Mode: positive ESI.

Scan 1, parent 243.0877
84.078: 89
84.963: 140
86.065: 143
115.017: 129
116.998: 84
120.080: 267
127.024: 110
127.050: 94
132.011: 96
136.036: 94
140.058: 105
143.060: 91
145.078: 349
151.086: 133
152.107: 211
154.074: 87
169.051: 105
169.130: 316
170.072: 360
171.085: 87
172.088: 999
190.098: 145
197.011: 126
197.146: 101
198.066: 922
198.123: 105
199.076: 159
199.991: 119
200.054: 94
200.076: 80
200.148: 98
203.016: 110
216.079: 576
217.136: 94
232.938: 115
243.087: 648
Composition C12H11N4O2+; not identified further. RT = 3.0 min

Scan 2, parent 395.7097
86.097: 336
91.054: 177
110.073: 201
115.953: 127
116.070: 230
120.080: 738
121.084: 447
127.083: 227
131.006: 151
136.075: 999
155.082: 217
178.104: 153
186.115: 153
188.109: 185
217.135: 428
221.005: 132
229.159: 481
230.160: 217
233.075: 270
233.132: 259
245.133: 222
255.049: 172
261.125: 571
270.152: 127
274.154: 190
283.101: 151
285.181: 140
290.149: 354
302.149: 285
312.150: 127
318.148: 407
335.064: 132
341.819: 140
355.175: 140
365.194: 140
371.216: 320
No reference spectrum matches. No formula scored well. Small ions: 120.080 C8H10N+, 116.070 C5H10NO2+, 91.054 C7H7+, 86.097 C5H12N+. Often a marker: 120.080 (phenylalanine immonium), 91.054 (benzyl or tropylium), 86.097 (leucine or isoleucine immonium); isomers are possible. RT = 3.0 min

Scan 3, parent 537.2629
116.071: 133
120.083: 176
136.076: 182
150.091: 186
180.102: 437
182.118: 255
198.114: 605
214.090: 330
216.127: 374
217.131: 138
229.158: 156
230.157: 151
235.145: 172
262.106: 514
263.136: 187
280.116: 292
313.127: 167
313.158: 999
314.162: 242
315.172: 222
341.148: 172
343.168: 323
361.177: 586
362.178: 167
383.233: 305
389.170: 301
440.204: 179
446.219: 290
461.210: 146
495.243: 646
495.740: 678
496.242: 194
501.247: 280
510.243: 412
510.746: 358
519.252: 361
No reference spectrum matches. No formula scored well. Precursor loses H2O to 519.252. Small ions: 136.076 C8H10NO+, 116.071 C5H10NO2+. Often a marker: 136.076 (tyrosine immonium); isomers are possible. RT = 3.0 min

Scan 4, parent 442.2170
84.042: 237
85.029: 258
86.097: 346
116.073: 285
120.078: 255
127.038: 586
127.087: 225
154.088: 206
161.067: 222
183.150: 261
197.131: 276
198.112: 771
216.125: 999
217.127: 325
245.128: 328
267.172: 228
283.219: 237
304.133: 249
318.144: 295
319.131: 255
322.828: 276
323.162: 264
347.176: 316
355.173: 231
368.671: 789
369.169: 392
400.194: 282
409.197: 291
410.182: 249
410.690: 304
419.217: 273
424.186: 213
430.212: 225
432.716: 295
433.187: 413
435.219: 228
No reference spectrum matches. No formula scored well. Small ions: 127.087 C6H11N2O+, 86.097 C5H12N+, 85.029 C4H5O2+. Often a marker: 86.097 (leucine or isoleucine immonium); isomers are possible. RT = 3.0 min

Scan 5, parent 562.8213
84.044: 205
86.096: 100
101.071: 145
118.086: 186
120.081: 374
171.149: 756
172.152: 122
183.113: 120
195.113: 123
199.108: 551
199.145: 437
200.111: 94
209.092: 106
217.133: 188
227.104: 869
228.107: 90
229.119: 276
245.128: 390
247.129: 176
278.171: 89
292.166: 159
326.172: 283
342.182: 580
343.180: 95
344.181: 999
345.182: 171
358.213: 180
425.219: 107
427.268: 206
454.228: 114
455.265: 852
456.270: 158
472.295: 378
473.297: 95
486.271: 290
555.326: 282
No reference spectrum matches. No formula scored well. Small ions: 171.149 C9H19N2O+, 120.081 C8H10N+, 118.086 C5H12NO2+, 101.071 C4H9N2O+, 86.096 C5H12N+, 84.044 C4H6NO+. Often a marker: 120.081 (phenylalanine immonium), 84.044 (glutamate or glutamine fragment); isomers are possible. RT = 3.1 min

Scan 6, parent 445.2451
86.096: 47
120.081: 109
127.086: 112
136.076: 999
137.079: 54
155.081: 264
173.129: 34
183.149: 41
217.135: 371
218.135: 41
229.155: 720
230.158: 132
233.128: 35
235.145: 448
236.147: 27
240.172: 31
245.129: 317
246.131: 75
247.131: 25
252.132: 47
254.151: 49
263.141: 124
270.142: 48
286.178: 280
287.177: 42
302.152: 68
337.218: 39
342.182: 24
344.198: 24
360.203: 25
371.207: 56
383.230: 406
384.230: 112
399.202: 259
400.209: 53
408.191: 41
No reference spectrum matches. Ranked ion formulas (unconfirmed): C23H33N4O5+, score 0.17. Precursor loses C2H6O to 399.202. Small ions: 136.076 C8H10NO+, 120.081 C8H10N+. Often a marker: 136.076 (tyrosine immonium); isomers are possible. RT = 3.1 min

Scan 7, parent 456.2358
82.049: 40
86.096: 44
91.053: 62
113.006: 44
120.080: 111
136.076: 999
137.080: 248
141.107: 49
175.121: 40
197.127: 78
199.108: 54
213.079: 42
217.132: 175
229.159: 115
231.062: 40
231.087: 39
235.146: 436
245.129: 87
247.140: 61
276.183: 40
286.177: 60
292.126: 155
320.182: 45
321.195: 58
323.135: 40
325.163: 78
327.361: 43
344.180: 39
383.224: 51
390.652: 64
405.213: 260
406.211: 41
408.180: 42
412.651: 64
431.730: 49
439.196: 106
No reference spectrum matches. No formula scored well. Small ions: 136.076 C8H10NO+, 120.080 C8H10N+, 91.053 C7H7+. Often a marker: 136.076 (tyrosine immonium); isomers are possible. RT = 3.1 min

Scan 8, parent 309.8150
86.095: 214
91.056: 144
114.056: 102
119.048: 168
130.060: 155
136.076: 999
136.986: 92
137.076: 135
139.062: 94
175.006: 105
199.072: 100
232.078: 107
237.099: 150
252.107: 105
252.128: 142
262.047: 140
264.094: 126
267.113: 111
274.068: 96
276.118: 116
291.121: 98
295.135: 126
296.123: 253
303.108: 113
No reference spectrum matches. No formula scored well. RT = 3.1 min

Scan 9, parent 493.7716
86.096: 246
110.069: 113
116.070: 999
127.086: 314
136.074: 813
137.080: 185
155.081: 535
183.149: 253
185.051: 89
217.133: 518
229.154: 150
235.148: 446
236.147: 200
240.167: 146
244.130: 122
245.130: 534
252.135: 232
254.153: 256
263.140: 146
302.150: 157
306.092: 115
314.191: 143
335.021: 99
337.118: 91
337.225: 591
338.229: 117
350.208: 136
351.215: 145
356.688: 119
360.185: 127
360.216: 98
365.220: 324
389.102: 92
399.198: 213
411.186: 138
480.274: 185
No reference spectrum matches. No formula scored well. Small ions: 116.070 C5H10NO2+, 86.096 C5H12N+. Often a marker: 86.096 (leucine or isoleucine immonium); isomers are possible. RT = 3.1 min

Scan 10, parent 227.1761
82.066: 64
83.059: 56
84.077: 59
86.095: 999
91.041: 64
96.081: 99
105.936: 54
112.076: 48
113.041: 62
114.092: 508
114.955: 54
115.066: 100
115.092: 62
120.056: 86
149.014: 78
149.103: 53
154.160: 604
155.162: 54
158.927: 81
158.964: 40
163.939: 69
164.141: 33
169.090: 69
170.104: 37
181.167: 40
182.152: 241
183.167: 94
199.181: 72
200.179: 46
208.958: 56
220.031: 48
Tentative composition C12H23N2O2+. RT = 3.2 min

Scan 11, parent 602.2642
86.096: 178 (C5H12N+)
104.051: 78
111.074: 71
116.069: 366
136.076: 197 (C8H10NO+)
167.081: 172 (C8H11N2O2+)
188.102: 108
199.053: 72
199.182: 76
200.037: 69
203.107: 78 (C13H15O2+)
215.096: 69 (C8H15N4OS+)
217.133: 999 (C13H17N2O+)
218.137: 290
229.158: 72 (C16H21O+)
235.151: 112 (C15H23S+)
245.124: 237 (C9H17N4O4+)
263.142: 216
266.110: 74 (C7H16N5O6+)
279.093: 74
289.067: 78 (C19H13OS+)
312.201: 69
337.235: 69 (C15H33N2O6+)
340.136: 332 (C20H22NO2S+)
341.138: 82
365.216: 83
374.700: 69
387.206: 69
437.157: 100
438.840: 90
461.242: 97
462.199: 110
503.729: 108
508.249: 93 (C25H38N3O6S+)
552.754: 82
574.777: 99
Likely formula C29H39N5O7S ([M+H]+, ion C29H40N5O7S+). This scan alone may not settle the call. Confidence 0.90. RT = 3.2 min.
Possible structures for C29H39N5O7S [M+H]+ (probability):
  CSCCC(NC(=O)C1CCC(=O)N1)C(=O)N1CCCC1C(=O)NC(Cc1ccccc1)C(=O)N1CCCC1C(=O)O (in silico): 0.18
  none of these: 0.82

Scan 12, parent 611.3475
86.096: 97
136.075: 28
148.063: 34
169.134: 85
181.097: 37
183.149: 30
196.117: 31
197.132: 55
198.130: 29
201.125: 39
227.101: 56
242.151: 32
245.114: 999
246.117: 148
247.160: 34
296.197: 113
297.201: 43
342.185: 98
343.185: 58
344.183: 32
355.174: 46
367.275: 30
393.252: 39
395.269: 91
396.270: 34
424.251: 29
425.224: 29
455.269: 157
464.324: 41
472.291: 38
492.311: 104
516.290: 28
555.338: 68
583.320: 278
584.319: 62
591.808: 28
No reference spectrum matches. No formula scored well. Small ions: 169.134 C9H17N2O+, 86.096 C5H12N+. RT = 3.2 min

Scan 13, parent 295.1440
78.037: 139
85.038: 161
86.095: 217 (C5H12N+)
91.055: 123 (C7H7+)
102.950: 72
106.065: 84 (C7H8N+)
120.080: 999 (C8H10N+)
120.940: 82
130.063: 114
134.911: 88
140.986: 76
143.061: 86 (C9H7N2+)
154.065: 69 (C11H8N+)
157.003: 76
159.064: 67
160.075: 74
187.096: 92
193.029: 69
194.948: 76
212.127: 90
222.126: 247
223.095: 69
223.140: 69
224.939: 76
230.138: 186
233.179: 82
234.952: 98
245.119: 69
248.152: 92
249.072: 82
249.127: 76
250.129: 84
258.137: 82
259.137: 69
274.914: 90
293.138: 82
Likely formula C18H18N2O2 ([M+H]+, ion C18H19N2O2+). Confidence 0.76. RT = 3.5 min

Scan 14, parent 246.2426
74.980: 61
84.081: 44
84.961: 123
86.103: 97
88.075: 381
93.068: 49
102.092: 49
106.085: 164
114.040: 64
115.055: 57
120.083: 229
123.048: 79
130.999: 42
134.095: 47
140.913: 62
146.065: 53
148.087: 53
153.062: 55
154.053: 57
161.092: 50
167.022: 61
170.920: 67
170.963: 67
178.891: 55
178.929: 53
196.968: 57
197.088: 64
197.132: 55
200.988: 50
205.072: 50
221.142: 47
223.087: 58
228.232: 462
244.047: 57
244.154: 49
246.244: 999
Composition C14H32NO2+; not identified further. RT = 3.6 min

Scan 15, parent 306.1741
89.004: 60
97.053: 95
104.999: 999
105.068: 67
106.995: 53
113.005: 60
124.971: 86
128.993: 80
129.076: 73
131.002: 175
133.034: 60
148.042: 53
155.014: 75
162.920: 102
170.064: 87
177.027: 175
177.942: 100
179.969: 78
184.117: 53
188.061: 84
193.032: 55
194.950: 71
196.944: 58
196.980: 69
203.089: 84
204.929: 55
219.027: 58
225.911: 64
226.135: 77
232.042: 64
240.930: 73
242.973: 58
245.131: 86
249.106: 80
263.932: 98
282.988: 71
Tentative composition C14H28NO4S+. This scan alone may not settle the call. RT = 3.9 min

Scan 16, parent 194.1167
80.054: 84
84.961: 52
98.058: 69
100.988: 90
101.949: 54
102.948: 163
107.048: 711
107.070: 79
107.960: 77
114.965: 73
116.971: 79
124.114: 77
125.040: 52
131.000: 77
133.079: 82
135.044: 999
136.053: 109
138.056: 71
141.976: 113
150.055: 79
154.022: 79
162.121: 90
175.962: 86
Composition C11H16NO2+; not identified further. This scan alone may not settle the call. RT = 4.0 min

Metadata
Organism or sample type: Cutibacterium acnes
Mass spectrometer: maXis
Material: bacterial culture
Method: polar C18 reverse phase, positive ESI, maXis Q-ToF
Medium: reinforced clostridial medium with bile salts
Strain: Propionibacterium acnes HL025PA2
Extract: methanol
Time: 72 h anaerobic incubation
Dataset: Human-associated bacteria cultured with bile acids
